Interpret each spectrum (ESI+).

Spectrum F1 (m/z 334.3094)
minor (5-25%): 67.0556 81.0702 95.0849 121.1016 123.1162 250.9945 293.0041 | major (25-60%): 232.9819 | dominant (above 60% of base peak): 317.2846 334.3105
Ion formula probably C22H40NO+. This scan alone may not settle the call. (p = 0.88). Observed at 214 s.
Peak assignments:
- 334.3105 = C22H40NO+ (precursor)
- 317.2846 = C22H37O+
- 123.1162 = C9H15+
- 121.1016 = C9H13+
- 95.0849 = C7H11+
- 81.0702 = C6H9+

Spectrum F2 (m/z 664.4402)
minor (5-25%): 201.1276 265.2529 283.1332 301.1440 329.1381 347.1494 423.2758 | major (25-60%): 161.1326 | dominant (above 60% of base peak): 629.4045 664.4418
Ion formula probably C37H62NO9+. (p = 0.64). Observed at 219 s.
Peak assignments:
- 664.4418 = C37H62NO9+ (precursor)
- 629.4045 = C37H57O8+
- 423.2758 = C24H39O6+
- 347.1494 = C19H23O6+
- 329.1381 = C19H21O5+
- 301.1440 = C18H21O4+
- 283.1332 = C18H19O3+
- 265.2529 = C18H33O+
- 201.1276 = C14H17O+
- 161.1326 = C12H17+

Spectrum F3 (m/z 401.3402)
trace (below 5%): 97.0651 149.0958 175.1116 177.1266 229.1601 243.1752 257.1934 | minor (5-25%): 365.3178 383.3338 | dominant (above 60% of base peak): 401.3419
Likely 7-alpha-hydroxy-4-cholesten-3-one, CC(C)CCCC(C)C1CCC2C3C(O)CC4=CC(=O)CCC4(C)C3CCC12C or a close isomer (C27H44O2, [M+H]+). Class: Steroids and steroid derivatives. (p = 0.83). Observed at 231 s.
Candidates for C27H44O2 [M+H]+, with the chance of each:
- 47% 7-alpha-hydroxy-4-cholesten-3-one, CC(C)CCCC(C)C1CCC2C3C(O)CC4=CC(=O)CCC4(C)C3CCC12C
- 20% CC(C)CCCC(C)C1CCC2C3C(O)CC4=CCC(=O)CC4(C)C3CCC12C
- 11% CC(C)CCCC(C)C1CC(O)C2C3CC=C4CC(=O)CCC4(C)C3CCC12C
- 6% CC(C)CCCC(C)C1CCC2C3CCC4=CC(=O)CCC4(C)C3C(O)CC12C
- 16% something else
Peak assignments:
- 401.3419 = C27H45O2+ (precursor)
- 383.3338 = C27H43O+
- 243.1752 = C17H23O+
- 229.1601 = C16H21O+
- 177.1266 = C12H17O+
- 175.1116 = C12H15O+
- 149.0958 = C10H13O+
- 97.0651 = C6H9O+

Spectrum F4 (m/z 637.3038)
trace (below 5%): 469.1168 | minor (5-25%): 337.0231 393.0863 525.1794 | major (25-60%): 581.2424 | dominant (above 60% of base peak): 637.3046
Ion formula probably C33H51O8P2+. Another ion of the same compound would help confirm this. (p = 0.72). Observed at 169 s.
Peak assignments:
- 637.3046 = C33H51O8P2+ (precursor)
- 581.2424 = C29H43O8P2+
- 525.1794 = C25H35O8P2+
- 469.1168 = C21H27O8P2+
- 393.0863 = C15H23O8P2+
- 337.0231 = C11H15O8P2+

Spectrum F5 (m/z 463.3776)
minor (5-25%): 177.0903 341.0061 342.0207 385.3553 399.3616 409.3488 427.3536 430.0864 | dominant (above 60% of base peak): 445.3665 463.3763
Ion formula probably C29H51O4+. (p = 0.55). Observed at 210 s.
Candidates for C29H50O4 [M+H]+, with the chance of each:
- 23% Alpha-Tocospiro A, CC(=O)C1(O)C(C)=C(C)C(=O)C12CCC(C)(CCCC(C)CCCC(C)CCCC(C)C)O2
- 6% CC1=C(CCC(C)(O)CCCC(C)CCCC(C)CCCC(C)C)C(=O)C2(C)OC2(C)C1=O
- 71% something else
Peak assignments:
- 463.3763 = C29H51O4+ (precursor)
- 445.3665 = C29H49O3+
- 409.3488 = C29H45O+
- 399.3616 = C28H47O+
- 177.0903 = C11H13O2+

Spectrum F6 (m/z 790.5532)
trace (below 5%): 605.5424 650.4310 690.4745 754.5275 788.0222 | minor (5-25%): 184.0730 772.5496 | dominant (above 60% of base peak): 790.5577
Ion formula probably C42H81NO10P+. Class: Glycerophospholipids. (p = 0.90). Observed at 222 s.
Peak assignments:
- 790.5577 = C42H81NO10P+ (precursor)
- 772.5496 = C42H79NO9P+
- 690.4745 = C36H69NO9P+
- 184.0730 = C5H15NO4P+

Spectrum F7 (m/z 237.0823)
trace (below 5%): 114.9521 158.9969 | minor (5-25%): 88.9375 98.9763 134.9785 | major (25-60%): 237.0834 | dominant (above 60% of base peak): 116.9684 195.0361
Reads as calcium adduct ion (CaC8H21O3S+). (p = 0.93). Observed at 213 s.

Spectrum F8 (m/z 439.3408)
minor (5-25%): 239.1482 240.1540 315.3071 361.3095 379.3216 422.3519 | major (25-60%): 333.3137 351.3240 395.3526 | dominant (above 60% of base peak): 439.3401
Ion C26H47O5+, likely [M+H]+ of C26H46O5; structure open. (p = 0.88). Observed at 245 s.
Candidates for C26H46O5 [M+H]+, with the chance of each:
- 46% CCCCCCCCCCCCCCCCCC=C1CC(CO)(COC(C)=O)OC1=O
- 54% something else
Peak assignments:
- 439.3401 = C26H47O5+ (precursor)
- 395.3526 = C25H47O3+
- 379.3216 = C24H43O3+
- 361.3095 = C24H41O2+
- 351.3240 = C23H43O2+
- 333.3137 = C23H41O+
- 315.3071 = C23H39+

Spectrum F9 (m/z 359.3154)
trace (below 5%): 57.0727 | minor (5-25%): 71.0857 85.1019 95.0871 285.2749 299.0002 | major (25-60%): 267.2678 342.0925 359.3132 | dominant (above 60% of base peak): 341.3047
Likely the lipid MG 18:0 (C21H42O4, [M+H]+). This scan alone may not settle the call. (p = 0.71). Observed at 226 s.
Peak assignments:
- 359.3132 = C21H43O4+ (precursor)
- 341.3047 = C21H41O3+
- 267.2678 = C18H35O+
- 85.1019 = C6H13+
- 71.0857 = C5H11+

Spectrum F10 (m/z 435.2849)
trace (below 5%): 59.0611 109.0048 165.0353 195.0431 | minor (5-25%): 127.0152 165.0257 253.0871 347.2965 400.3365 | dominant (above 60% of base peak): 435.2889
Ion formula probably C22H44O6P+. Another ion of the same compound would help confirm this. Observed at 198 s.

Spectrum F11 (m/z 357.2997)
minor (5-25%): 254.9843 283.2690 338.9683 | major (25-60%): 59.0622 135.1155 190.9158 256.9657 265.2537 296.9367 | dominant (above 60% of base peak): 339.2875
Ion C21H41O4+, likely [M+H]+ of C21H40O4; structure open. Observed at 183 s.

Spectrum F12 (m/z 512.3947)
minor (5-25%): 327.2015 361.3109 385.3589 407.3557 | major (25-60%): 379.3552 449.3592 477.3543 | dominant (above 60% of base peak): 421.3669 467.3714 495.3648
Ion C29H54NO6+, likely [M+NH4]+ of C29H50O6; structure open. (p = 0.86). Observed at 237 s.
Peak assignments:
- 495.3648 = C29H51O6+
- 477.3543 = C29H49O5+
- 467.3714 = C28H51O5+
- 421.3669 = C27H49O3+
- 379.3552 = C25H47O2+
- 361.3109 = C24H41O2+

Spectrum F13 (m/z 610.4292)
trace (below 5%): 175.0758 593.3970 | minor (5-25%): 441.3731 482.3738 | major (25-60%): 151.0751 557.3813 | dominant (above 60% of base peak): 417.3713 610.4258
Tentative formulas, best first: C34H60NO8+ 0.57. Under C34H60NO8+: peaks explained: 557.3813 C34H53O6+, 441.3731 C30H49O2+, 417.3713 C28H49O2+, 151.0751 C9H11O2+. Observed at 183 s.

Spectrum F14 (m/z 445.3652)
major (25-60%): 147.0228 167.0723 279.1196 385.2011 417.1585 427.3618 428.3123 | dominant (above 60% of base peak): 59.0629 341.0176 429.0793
Not annotated. Observed at 234 s.

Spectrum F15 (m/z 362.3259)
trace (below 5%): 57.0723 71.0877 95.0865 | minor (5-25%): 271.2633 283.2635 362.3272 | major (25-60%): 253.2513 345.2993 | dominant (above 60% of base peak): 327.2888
Likely the lipid MG 17:0 (C20H40O4, [M+NH4]+). (p = 0.83). Observed at 195 s.
Peak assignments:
- 362.3272 = C20H44NO4+ (precursor)
- 345.2993 = C20H41O4+
- 327.2888 = C20H39O3+
- 283.2635 = C18H35O2+
- 271.2633 = C17H35O2+
- 253.2513 = C17H33O+
- 95.0865 = C7H11+

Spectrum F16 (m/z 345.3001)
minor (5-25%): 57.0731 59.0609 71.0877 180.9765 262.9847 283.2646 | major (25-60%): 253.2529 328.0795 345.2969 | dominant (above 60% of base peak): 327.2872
Ion C20H41O4+, likely [M+H]+ of C20H40O4; structure open. Class: Glycerolipids. This scan alone may not settle the call. (p = 0.81). Observed at 192 s.
Peak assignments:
- 345.2969 = C20H41O4+ (precursor)
- 327.2872 = C20H39O3+
- 283.2646 = C18H35O2+
- 253.2529 = C17H33O+

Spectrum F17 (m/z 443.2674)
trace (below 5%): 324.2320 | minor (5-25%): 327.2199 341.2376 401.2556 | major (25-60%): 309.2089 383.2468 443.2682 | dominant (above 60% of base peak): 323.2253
Losses from the precursor: C2H4O2 to 383.2468. Tentative formulas, best first: C20H45O6P2+ 0.09. Observed at 196 s.

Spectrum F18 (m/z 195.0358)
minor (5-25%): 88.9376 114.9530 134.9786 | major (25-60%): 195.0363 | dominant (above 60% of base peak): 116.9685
Likely inorganic or metal-containing ion. (p = 0.80). Observed at 184 s.

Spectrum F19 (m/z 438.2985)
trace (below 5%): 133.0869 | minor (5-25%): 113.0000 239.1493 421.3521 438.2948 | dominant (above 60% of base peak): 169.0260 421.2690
Tentative formulas, best first: C21H45NO6P+ 0.36. Observed at 203 s.

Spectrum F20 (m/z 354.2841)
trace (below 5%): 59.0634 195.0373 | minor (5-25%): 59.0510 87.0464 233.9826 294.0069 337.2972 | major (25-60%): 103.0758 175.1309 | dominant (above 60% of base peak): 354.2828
Ion formula probably C17H40NO6+. This scan alone may not settle the call. Observed at 208 s.

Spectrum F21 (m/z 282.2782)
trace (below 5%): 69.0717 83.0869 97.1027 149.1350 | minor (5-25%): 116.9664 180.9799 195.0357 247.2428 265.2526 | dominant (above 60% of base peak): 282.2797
The ion is C18H36NO+. This scan alone may not settle the call. Observed at 167 s.

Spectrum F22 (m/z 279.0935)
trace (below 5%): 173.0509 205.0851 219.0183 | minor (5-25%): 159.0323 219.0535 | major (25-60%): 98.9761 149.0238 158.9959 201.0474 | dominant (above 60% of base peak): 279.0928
Triphenylphosphine oxide, O=P(c1ccccc1)(c1ccccc1)c1ccccc1 or a close isomer (C18H15OP, [M+H]+). Observed at 184 s.

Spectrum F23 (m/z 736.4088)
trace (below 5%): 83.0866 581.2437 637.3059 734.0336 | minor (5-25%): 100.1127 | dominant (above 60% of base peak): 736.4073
Fragments with one fitting formula: 100.1127 C6H14N+, 83.0866 C6H11+. Tentative formulas, best first: C35H62NO15+ 0.22. Observed at 162 s.

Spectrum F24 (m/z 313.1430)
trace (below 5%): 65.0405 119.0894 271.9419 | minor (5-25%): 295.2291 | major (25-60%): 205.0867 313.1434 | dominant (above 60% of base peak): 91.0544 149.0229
Likely Benzyl butyl phthalate, CCCCOC(=O)c1ccccc1C(=O)OCc1ccccc1 or a close isomer (C19H20O4, [M+H]+). Class: Benzene and substituted derivatives. This scan alone may not settle the call. (p = 0.77). Observed at 182 s.
Candidates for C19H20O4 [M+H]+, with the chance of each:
- 77% Benzyl butyl phthalate, CCCCOC(=O)c1ccccc1C(=O)OCc1ccccc1
- 23% something else
Peak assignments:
- 313.1434 = C19H21O4+ (precursor)
- 205.0867 = C12H13O3+
- 149.0229 = C8H5O3+
- 91.0544 = C7H7+

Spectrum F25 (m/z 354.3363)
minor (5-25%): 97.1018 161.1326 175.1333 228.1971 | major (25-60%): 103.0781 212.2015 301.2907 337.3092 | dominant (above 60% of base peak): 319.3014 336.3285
Losses from the precursor: H2O to 336.3285, H2O + NH3 to 319.3014. Tentative formulas, best first: C22H44NO2+ 0.92. Top candidate: [M+H]+ of C22H43NO2. Under C22H44NO2+: fragment formulas: 337.3092 C22H41O2+, 336.3285 C22H42NO+, 319.3014 C22H39O+, 301.2907 C22H37+, 228.1971 C13H26NO2+, 212.2015 C13H26NO+, 161.1326 C12H17+, 97.1018 C7H13+. Observed at 163 s.

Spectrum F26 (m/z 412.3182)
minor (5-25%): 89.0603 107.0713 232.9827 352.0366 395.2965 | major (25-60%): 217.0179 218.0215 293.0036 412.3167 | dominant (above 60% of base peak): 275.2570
Fragments with one fitting formula: 89.0603 C4H9O2+. Observed at 192 s.

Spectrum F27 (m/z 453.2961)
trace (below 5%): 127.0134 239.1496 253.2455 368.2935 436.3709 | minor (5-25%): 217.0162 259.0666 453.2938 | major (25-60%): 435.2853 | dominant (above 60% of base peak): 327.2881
Ion C22H46O7P+, likely [M+H]+ of C22H45O7P; structure open. (p = 0.75). Observed at 200 s.
Candidates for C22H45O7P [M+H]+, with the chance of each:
- 16% CCCCCCCCCCCCCCCCC(=O)OCC(O)COP(=O)(OC)OC (in silico)
- 84% something else
Peak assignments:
- 453.2938 = C22H46O7P+ (precursor)
- 435.2853 = C22H44O6P+
- 327.2881 = C20H39O3+

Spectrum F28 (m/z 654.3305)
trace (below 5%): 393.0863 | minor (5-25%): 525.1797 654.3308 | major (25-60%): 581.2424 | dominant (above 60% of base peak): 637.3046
Ion formula probably C33H54NO8P2+. (p = 0.51). Observed at 170 s.
Candidates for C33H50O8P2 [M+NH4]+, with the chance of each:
- 38% CC(C)(C)c1ccc(OP2(=O)OCC3(CO2)COP(=O)(Oc2ccc(C(C)(C)C)cc2C(C)(C)C)OC3)c(C(C)(C)C)c1
- 62% something else
Peak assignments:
- 654.3308 = C33H54NO8P2+ (precursor)
- 637.3046 = C33H51O8P2+
- 581.2424 = C29H43O8P2+
- 525.1797 = C25H35O8P2+

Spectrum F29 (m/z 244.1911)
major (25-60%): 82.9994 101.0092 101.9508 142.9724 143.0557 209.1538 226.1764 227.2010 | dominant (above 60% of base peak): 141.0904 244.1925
The ion is C13H26NO3+. This scan alone may not settle the call. Some main peaks are unassigned, so the spectrum may be mixed. Observed at 190 s.

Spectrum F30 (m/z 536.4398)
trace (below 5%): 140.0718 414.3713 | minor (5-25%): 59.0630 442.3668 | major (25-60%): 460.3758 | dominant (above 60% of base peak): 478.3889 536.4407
Tentative formulas, best first: C31H58N3O4+ 0.28. Observed at 206 s.

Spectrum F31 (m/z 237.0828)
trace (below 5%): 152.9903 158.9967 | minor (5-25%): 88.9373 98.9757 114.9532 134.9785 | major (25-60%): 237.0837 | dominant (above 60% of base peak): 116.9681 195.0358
Reads as calcium adduct ion (CaC8H21O3S+). (p = 0.93). Observed at 182 s.

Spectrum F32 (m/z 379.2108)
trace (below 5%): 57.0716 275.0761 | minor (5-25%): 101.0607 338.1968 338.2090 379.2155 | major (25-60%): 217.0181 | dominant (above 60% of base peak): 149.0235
Ion formula probably C21H31O6+. This scan alone may not settle the call. (p = 0.69). Observed at 197 s.
Peak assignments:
- 379.2155 = C21H31O6+ (precursor)
- 338.2090 = C19H30O5+•
- 149.0235 = C8H5O3+
- 101.0607 = C5H9O2+

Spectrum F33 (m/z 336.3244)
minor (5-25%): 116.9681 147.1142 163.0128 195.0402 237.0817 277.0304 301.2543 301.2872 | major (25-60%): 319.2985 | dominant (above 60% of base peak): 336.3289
Ion formula probably C22H42NO+. Observed at 167 s.

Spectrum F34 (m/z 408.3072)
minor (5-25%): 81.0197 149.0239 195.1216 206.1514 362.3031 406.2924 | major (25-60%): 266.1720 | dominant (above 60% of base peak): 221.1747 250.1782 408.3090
Ion formula probably C24H42NO4+. This scan alone may not settle the call. Observed at 187 s.

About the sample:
Source: Homo sapiens
Method: positive mode QTOF
Clinical group: healthy control
Material: fasted plasma
Title: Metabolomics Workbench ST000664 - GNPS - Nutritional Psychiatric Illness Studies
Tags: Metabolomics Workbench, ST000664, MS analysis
